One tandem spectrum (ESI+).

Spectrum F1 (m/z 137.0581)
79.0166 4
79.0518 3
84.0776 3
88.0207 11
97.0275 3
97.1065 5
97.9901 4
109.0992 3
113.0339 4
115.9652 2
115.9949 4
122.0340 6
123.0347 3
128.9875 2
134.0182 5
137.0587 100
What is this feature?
Fragments with one fitting formula: 122.0340 C5H4N3O+. No formula scored well. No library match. Elutes at 133 s.

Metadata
Species: Homo sapiens
MS platform: maXis
Study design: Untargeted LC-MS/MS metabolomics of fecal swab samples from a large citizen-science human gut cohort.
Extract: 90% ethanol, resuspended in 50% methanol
Material: feces
Project: AmericanGut3K dataset
Repository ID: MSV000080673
